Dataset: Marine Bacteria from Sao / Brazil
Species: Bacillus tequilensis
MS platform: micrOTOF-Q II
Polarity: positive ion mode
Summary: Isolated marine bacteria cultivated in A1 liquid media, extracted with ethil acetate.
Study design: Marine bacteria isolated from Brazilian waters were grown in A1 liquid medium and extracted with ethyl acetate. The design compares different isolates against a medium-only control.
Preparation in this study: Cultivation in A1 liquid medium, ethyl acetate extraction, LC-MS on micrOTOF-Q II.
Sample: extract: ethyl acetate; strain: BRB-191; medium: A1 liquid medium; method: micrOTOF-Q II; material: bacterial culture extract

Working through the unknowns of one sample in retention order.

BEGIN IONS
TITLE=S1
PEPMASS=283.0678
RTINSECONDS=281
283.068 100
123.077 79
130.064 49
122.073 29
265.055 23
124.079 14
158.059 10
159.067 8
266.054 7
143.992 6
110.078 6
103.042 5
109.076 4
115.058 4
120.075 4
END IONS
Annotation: Losses from the precursor: H2O to 265.055. By mass alone: 109.076 C6H9N2+.

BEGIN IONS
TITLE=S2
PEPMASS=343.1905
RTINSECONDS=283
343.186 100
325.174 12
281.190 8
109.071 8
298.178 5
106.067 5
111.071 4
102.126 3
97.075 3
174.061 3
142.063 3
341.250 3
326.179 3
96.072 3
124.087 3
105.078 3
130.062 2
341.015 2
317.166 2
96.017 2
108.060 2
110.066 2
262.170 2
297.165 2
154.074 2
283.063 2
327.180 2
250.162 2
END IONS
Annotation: By mass alone: 102.126 C6H16N+, 96.017 C3H2N3O+.

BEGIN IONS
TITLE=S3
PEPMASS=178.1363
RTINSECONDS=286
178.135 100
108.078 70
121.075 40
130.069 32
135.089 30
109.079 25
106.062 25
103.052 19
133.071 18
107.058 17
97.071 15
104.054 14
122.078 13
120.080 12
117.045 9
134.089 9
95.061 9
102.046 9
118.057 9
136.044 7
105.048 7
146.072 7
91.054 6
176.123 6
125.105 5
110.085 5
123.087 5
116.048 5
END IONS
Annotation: By mass alone: 95.061 C5H7N2+.

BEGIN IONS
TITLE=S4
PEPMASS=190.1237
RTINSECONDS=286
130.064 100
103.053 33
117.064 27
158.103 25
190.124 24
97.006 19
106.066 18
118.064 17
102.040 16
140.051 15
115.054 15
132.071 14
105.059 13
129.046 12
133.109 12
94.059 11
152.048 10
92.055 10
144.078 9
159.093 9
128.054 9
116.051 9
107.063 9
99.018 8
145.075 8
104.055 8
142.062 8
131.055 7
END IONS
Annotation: Ion formula probably C12H16NO+.

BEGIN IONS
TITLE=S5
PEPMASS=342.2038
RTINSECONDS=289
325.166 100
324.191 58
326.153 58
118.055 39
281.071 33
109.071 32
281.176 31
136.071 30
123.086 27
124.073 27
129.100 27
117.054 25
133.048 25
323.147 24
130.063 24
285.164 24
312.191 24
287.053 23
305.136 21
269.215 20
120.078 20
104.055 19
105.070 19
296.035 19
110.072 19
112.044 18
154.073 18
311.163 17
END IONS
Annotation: Losses from the precursor: H2O to 324.191, CH2O to 312.191. By mass alone: 117.054 C5H9O3+.

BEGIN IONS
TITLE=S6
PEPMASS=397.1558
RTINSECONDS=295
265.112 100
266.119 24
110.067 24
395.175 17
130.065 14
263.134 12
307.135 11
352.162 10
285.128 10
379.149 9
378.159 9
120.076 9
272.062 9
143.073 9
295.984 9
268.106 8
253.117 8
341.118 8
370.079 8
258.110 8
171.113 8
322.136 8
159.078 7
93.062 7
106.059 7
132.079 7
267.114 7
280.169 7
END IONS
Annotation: Losses from the precursor: C5H8O4 to 265.112.

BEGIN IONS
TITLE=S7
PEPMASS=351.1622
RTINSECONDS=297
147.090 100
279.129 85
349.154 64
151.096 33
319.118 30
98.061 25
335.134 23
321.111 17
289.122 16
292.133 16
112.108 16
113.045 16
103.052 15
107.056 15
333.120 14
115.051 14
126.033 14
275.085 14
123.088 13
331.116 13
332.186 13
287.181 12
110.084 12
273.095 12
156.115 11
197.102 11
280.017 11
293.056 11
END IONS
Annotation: By mass alone: 98.061 C5H8NO+.

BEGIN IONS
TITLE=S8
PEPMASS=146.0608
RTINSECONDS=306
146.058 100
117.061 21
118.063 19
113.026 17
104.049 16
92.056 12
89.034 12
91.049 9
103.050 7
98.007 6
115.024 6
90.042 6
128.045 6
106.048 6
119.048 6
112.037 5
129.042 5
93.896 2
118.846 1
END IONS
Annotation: Ion formula C9H8NO+; adduct and structure open.

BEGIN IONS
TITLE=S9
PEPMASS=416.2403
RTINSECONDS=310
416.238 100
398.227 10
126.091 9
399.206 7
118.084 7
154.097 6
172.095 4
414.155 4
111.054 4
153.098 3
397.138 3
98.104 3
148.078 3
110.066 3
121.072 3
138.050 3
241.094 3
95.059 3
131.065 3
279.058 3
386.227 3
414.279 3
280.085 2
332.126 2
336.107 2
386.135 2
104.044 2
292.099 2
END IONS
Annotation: Losses from the precursor: H2O to 398.227, CH2O to 386.227.

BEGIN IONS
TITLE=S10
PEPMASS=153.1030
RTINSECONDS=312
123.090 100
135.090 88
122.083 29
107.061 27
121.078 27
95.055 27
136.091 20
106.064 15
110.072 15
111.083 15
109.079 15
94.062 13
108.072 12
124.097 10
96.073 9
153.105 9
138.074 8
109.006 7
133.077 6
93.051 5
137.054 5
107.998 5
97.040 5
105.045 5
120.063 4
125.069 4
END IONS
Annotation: Formula candidates: C8H13N2O+, score 0.85. Top candidate: [M+H]+ of C8H12N2O. Losses from the precursor: C2H6O to 107.061.

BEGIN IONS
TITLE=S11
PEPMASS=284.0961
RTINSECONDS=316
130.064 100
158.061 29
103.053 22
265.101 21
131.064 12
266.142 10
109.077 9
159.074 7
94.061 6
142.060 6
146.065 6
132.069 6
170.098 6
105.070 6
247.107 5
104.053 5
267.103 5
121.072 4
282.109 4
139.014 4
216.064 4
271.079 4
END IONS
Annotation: Ion formula probably C16H15ClN3+.

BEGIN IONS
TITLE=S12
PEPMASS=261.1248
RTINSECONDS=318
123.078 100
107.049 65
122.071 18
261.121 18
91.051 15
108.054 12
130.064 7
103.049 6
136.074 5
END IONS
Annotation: Likely cyclo(tyrosyl-prolyl), O=C1NC(Cc2ccc(O)cc2)C(=O)N2CCCC12 or a close isomer (C14H16N2O3, [M+H]+).
Possible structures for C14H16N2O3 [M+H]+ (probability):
  cyclo(tyrosyl-prolyl), O=C1NC(Cc2ccc(O)cc2)C(=O)N2CCCC12: 72%
  O=C1NC2CCCN(C2=O)C1Cc1ccc(O)cc1: 4%
  other: 24%

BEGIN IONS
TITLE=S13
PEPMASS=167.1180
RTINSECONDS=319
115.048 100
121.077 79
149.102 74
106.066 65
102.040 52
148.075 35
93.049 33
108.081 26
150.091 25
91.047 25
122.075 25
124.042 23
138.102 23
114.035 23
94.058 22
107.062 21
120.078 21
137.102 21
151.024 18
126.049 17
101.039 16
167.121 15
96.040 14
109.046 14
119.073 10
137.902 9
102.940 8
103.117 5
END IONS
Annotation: Likely formula C9H14N2O ([M+H]+, ion C9H15N2O+). Much of the strong signal is not assigned to this ion.

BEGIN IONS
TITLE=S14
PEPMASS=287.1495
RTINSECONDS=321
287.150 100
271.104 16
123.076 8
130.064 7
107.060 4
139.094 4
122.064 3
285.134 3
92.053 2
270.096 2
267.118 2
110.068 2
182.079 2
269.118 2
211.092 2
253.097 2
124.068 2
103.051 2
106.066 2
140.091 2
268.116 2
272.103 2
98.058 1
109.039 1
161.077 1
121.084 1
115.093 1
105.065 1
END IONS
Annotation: By mass alone: 140.091 C5H10N5+, 121.084 C5H13O3+.

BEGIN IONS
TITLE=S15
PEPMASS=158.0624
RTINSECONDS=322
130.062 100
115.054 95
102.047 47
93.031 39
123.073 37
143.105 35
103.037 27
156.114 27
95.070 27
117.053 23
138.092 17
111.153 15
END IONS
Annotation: No confident match or formula.

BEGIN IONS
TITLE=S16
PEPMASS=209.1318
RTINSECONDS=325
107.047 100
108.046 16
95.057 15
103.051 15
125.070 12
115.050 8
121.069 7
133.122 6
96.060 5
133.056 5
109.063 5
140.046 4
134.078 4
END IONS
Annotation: Formula candidates: C8H21N2O2S+, score 0.68; C9H22O3P+, score 0.09. Top candidate: [M+H]+ of C8H20N2O2S. By mass alone: 133.122 C7H17O2+.

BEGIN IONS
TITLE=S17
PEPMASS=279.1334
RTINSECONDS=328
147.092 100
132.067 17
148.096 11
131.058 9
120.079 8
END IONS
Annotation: Likely alpha-ribazole, Cc1cc2ncn(C3OC(CO)C(O)C3O)c2cc1C (C14H18N2O4, [M+H]+). Class: Nucleoside and nucleotide analogues.
Possible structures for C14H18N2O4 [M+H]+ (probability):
  alpha-ribazole, Cc1cc2ncn(C3OC(CO)C(O)C3O)c2cc1C: 81%
  other: 19%

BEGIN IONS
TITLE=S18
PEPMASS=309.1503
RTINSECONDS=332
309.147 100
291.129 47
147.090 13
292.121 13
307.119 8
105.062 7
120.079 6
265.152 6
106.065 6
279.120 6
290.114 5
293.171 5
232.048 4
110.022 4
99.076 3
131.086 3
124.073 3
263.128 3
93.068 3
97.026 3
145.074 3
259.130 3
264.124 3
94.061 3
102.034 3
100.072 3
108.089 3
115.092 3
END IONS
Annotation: Losses from the precursor: NH3 to 292.121. By mass alone: 102.034 C7H4N+.

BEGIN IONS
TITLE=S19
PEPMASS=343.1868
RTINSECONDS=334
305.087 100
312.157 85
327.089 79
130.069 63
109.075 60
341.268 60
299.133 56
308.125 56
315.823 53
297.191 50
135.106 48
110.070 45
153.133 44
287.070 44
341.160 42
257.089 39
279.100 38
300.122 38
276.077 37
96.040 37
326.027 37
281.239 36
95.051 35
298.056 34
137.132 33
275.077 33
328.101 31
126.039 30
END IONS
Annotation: By mass alone: 137.132 C10H17+.
